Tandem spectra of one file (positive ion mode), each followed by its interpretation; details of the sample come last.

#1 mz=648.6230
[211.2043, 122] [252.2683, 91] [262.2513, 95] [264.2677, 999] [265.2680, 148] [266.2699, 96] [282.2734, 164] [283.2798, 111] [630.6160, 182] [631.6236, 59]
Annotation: A weak lead: Cer 42:2;O2, C42H81NO3, [M+H]+. RT = 894 s

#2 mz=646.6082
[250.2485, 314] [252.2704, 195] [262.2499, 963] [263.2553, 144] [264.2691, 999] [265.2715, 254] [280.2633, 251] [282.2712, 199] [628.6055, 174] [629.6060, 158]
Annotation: Ion formula C42H80NO3+; adduct and structure open. This scan alone may not settle the call. Much of the strong signal is not assigned to this ion. RT = 874 s

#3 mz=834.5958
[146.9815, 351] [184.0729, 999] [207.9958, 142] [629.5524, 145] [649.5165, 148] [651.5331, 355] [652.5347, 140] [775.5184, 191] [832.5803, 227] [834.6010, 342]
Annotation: Likely the lipid PC 40:6 (C48H84NO8P, [M+H]+). RT = 978 s

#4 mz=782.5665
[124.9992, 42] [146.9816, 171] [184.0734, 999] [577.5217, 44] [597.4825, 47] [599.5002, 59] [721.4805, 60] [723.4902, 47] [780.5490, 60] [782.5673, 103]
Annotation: Best ion formula, uncertain: C44H81NO8P+. RT = 979 s

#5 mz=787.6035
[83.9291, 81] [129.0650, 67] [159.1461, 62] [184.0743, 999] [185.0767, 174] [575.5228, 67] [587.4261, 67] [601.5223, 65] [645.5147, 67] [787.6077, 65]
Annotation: Ion formula C44H85NO8P+; adduct and structure open. The selected precursor is its M+1 isotope peak. RT = 922 s

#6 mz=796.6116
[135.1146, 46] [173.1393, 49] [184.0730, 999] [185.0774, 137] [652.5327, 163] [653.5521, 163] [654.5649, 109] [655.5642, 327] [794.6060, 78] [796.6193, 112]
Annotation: Best ion formula, uncertain: C44H88NNaO7P+. This ion alone may not settle the call. RT = 847 s

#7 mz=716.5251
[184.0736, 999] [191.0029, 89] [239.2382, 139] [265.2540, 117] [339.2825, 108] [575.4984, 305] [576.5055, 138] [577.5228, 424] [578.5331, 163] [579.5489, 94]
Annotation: Best ion formula, uncertain: C39H75NO8P+. RT = 858 s

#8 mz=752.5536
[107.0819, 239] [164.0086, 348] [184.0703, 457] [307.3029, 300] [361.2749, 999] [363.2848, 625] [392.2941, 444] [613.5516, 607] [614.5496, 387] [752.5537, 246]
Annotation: Best ion formula, uncertain: C43H79NO7P+. RT = 972 s

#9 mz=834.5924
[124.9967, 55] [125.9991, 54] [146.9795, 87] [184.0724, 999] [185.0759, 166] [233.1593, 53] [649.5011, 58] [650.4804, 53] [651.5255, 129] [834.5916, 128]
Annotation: C48H85NO8P+; most likely C48H84NO8P as [M+H]+. No structure assigned. This scan alone may not settle the call. RT = 850 s

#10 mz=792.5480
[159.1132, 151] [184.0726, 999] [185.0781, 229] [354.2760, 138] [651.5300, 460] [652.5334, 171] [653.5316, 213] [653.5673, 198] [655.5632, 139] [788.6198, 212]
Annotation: Best ion formula, uncertain: C45H79NO8P+. RT = 859 s

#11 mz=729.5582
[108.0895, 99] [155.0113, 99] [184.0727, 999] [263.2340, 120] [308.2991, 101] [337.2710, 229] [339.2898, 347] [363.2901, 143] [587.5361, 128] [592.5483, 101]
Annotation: Best ion formula, uncertain: C41H79NO7P+. The selected precursor is its M+1 isotope peak. RT = 840 s

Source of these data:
Mass spectrometer: maXis
Preparation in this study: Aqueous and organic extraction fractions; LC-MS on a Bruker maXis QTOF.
Run type: pooled QC
Project: Mouse dataset
Tags: Mouse
MassIVE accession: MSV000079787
